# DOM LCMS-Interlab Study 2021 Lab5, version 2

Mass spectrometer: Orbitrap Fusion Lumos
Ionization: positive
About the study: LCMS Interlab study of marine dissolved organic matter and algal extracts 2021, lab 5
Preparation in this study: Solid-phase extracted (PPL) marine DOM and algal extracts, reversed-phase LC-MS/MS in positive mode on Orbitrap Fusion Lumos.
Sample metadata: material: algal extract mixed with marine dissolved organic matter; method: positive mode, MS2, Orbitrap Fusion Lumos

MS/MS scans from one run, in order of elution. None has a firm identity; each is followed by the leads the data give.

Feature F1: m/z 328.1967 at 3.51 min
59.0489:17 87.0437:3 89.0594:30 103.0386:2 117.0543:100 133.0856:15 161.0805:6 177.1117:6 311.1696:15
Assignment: Likely COC(=O)COCCOCCOCCOCCOCCO (C13H26O8, [M+NH4]+). (p = 0.73).
Annotated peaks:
  311.1696: C13H27O8+ loss of NH3
  177.1117: C8H17O4+ loss of C5H13NO4
  161.0805: C7H13O4+ loss of C6H17NO4
  133.0856: C6H13O3+ loss of C7H17NO5
  117.0543: C5H9O3+
  89.0594: C4H9O2+
  59.0489: C3H7O+
Chance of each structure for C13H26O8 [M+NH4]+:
  0.73 COC(=O)COCCOCCOCCOCCOCCO
  0.27 something else

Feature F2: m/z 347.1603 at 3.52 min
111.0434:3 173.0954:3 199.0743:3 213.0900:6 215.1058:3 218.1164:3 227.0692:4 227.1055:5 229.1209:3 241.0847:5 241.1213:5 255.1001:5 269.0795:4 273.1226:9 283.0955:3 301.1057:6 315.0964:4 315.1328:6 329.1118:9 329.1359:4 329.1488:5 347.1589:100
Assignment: Tentative composition C18H23N2O5+. The call may need more than this one scan. (p = 0.72).
Annotated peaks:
  347.1589: precursor
  329.1488: C18H21N2O4+ loss of H2O
  315.1328: C17H19N2O4+ loss of CH4O
  301.1057: C17H17O5+ loss of CH6N2
  283.0955: C17H15O4+ loss of CH8N2O
  273.1226: C15H17N2O3+ loss of C3H6O2
  269.0795: C16H13O4+ loss of C2H10N2O
  255.1001: C16H15O3+ loss of C2H8N2O2
  241.1213: C16H17O2+ loss of C2H6N2O3
  241.0847: C15H13O3+ loss of C3H10N2O2
  229.1209: C15H17O2+ loss of C3H6N2O3
  227.1055: C15H15O2+ loss of C3H8N2O3
  227.0692: C14H11O3+ loss of C4H12N2O2
  218.1164: C13H16NO2+ loss of C5H7NO3
  215.1058: C14H15O2+ loss of C4H8N2O3
  213.0900: C14H13O2+ loss of C4H10N2O3
  199.0743: C13H11O2+ loss of C5H12N2O3
  173.0954: C12H13O+ loss of C6H10N2O4
  111.0434: C6H7O2+

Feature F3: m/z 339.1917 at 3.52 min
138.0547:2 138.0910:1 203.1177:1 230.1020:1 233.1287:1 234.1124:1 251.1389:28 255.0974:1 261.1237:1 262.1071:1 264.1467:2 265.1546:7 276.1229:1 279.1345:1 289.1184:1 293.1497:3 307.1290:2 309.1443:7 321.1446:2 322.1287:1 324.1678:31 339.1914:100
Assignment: Tentative composition C17H27N2O5+. (p = 0.79).
Annotated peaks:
  339.1914: precursor
  324.1678: C16H24N2O5+•
  309.1443: C15H21N2O5+ loss of C2H6
  293.1497: C15H21N2O4+ loss of C2H6O
  265.1546: C14H21N2O3+ loss of C3H6O2
  251.1389: C13H19N2O3+ loss of C4H8O2
  234.1124: C13H16NO3+ loss of C4H11NO2
  138.0547: C7H8NO2+

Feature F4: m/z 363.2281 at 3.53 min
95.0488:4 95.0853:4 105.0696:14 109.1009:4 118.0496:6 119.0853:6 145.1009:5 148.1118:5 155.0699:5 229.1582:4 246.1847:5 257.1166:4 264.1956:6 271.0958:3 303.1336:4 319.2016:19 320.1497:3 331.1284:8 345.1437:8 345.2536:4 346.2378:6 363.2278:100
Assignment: Small ions: 155.0699 C8H11O3+, 148.1118 C10H14N+, 145.1009 C11H13+, 119.0853 C9H11+, 118.0496 C4H8NO3+, 109.1009 C8H13+, 105.0696 C8H9+, 95.0853 C7H11+, 95.0488 C6H7O+.

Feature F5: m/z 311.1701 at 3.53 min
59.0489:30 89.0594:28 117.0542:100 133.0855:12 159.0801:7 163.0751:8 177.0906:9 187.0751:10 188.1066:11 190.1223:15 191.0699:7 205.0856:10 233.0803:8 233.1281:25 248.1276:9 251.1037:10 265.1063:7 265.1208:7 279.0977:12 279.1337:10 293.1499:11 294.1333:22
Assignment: Small ions: 133.0855 C6H13O3+, 117.0542 C5H9O3+, 89.0594 C4H9O2+, 59.0489 C3H7O+. Possible markers: 89.0594 (polyethylene glycol unit). Ranked ion formulas (unconfirmed): C13H27O8+ (39% of fragment height).

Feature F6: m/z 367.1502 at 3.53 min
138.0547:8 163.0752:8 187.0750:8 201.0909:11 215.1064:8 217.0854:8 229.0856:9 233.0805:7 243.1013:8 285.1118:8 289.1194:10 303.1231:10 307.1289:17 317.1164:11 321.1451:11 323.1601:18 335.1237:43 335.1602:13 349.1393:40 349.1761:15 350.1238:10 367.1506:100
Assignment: Likely formula C17H22N2O7 ([M+H]+, ion C17H23N2O7+). This scan alone may not settle the call. (p = 0.74).
Annotated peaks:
  367.1506: precursor
  349.1393: C17H21N2O6+ loss of H2O
  335.1237: C16H19N2O6+ loss of CH4O
  323.1601: C16H23N2O5+ loss of CO2
  307.1289: C15H19N2O5+ loss of C2H4O2
  243.1013: C15H15O3+ loss of C2H8N2O4
  233.0805: C13H13O4+ loss of C4H10N2O3
  229.0856: C14H13O3+ loss of C3H10N2O4
  217.0854: C13H13O3+ loss of C4H10N2O4
  215.1064: C14H15O2+ loss of C3H8N2O5
  201.0909: C13H13O2+ loss of C4H10N2O5
  187.0750: C12H11O2+ loss of C5H12N2O5
  163.0752: C10H11O2+
  138.0547: C7H8NO2+

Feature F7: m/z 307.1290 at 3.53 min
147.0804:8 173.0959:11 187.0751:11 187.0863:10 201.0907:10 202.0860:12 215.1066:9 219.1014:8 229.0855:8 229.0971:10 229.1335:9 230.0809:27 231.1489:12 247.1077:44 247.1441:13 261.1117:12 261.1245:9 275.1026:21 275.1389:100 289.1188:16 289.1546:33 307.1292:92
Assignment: Composition C15H19N2O5+; not identified further. (p = 0.99).
Annotated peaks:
  307.1292: precursor
  275.1026: C14H15N2O4+ loss of CH4O
  247.1077: C13H15N2O3+ loss of C2H4O2
  230.0809: C13H12NO3+ loss of C2H7NO2
  229.1335: C14H17N2O+ loss of CH2O4
  229.0971: C13H13N2O2+ loss of C2H6O3
  229.0855: C14H13O3+ loss of CH6N2O2
  219.1014: C13H15O3+ loss of C2H4N2O2
  215.1066: C14H15O2+ loss of CH4N2O3
  202.0860: C12H12NO2+ loss of C3H7NO3
  201.0907: C13H13O2+ loss of C2H6N2O3
  187.0863: C11H11N2O+ loss of C4H8O4
  187.0751: C12H11O2+ loss of C3H8N2O3
  173.0959: C12H13O+ loss of C3H6N2O4
  147.0804: C10H11O+ loss of C5H8N2O4

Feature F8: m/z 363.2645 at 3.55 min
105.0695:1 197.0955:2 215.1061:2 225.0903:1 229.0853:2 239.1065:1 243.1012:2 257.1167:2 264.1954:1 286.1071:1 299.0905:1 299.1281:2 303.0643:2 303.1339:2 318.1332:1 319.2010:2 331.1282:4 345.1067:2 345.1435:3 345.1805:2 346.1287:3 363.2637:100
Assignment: Tentative composition C21H35N2O3+. This scan alone may not settle the call.
